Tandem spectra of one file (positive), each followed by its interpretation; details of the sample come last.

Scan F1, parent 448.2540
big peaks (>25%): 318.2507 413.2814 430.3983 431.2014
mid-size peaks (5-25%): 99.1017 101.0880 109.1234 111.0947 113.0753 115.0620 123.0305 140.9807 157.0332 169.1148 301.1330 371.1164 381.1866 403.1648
Ion formula probably C21H38NO9+. Another ion of the same compound would help confirm this. Some main peaks are unassigned, so the spectrum may be mixed. RT 230 s.

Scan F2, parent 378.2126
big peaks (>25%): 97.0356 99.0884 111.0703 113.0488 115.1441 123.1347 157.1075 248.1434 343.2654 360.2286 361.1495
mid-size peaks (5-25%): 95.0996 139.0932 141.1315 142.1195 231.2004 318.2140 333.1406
Ion formula probably C17H32NO8+. This scan alone may not settle the call. RT 232 s.

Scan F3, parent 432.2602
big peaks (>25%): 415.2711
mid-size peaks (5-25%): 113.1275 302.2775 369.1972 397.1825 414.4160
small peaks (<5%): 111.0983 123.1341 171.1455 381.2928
Ion formula probably C21H38NO8+. This scan alone may not settle the call. Some main peaks are unassigned, so the spectrum may be mixed. RT 240 s.

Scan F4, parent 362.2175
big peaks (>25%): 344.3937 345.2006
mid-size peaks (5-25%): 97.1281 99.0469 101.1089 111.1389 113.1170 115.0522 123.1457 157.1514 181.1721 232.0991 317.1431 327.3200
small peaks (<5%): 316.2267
Composition C17H32NO7+; not identified further. This scan alone may not settle the call. Some main peaks are unassigned, so the spectrum may be mixed. RT 242 s.

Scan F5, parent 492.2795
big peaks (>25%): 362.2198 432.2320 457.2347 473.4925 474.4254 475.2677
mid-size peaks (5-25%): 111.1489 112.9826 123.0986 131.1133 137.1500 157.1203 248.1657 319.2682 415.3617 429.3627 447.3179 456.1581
Composition C23H42NO10+; not identified further. This scan alone may not settle the call. RT 244 s.

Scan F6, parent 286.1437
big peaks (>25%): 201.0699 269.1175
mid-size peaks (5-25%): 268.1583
Ion formula probably C17H20NO3+. This scan alone may not settle the call. RT 247 s.
Assigned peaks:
- 269.1175 C17H17O3+ loss of NH3
- 201.0699 C16H9+ loss of CH11NO3

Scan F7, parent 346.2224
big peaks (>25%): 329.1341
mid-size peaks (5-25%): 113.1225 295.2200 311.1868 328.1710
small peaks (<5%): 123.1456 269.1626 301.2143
Composition C17H32NO6+; not identified further. This scan alone may not settle the call. Some main peaks are unassigned, so the spectrum may be mixed. RT 251 s.

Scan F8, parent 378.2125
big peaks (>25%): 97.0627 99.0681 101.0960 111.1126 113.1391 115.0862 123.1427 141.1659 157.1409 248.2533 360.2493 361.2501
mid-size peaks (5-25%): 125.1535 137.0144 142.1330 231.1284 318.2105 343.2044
Small ions: 115.0862 C5H11N2O+, 101.0960 C6H13O+. Formula: undetermined. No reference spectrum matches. RT 252 s.

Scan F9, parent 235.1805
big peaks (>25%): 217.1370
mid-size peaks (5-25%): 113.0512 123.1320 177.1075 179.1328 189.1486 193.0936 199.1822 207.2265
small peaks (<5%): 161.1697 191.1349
Ion formula probably C14H23N2O+. This scan alone may not settle the call. RT 254 s.

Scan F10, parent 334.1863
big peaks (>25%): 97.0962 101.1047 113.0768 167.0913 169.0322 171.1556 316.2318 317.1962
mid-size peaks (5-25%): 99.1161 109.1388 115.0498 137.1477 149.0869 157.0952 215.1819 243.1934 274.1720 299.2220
Composition C15H28NO7+; not identified further. This scan alone may not settle the call. RT 256 s.

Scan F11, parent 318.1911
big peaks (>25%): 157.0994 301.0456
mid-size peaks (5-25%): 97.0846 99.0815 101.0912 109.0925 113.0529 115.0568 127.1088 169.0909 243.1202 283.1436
Composition C15H28NO6+; not identified further. This scan alone may not settle the call. Some main peaks are unassigned, so the spectrum may be mixed. RT 256 s.

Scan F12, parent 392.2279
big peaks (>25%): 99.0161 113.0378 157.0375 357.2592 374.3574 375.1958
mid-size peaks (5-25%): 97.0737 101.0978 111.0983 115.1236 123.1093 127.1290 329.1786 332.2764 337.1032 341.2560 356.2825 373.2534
Ion formula probably C18H34NO8+. This scan alone may not settle the call. RT 260 s.

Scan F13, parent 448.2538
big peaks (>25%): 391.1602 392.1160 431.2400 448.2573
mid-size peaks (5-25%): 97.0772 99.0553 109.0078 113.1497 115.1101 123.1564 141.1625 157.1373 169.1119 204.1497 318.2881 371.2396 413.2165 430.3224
Losses from the precursor: H2O + NH3 to 413.2165. Small ions: 99.0553 C4H7N2O+. Formula: undetermined. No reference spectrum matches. RT 261 s.

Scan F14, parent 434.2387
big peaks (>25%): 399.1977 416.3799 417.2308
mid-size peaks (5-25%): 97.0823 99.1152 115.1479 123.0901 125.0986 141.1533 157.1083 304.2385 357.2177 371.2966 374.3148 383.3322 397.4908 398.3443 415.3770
Ion formula probably C20H36NO9+. This scan alone may not settle the call. RT 261 s.

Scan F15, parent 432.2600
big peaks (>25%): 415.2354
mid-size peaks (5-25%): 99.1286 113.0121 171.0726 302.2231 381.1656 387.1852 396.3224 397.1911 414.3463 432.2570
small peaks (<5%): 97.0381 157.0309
Formula: undetermined. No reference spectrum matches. RT 268 s.

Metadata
Instrument: LTQ Velos ETD
Run type: pooled QC
Method: LC-MS/MS lipidomics positive mode
Project: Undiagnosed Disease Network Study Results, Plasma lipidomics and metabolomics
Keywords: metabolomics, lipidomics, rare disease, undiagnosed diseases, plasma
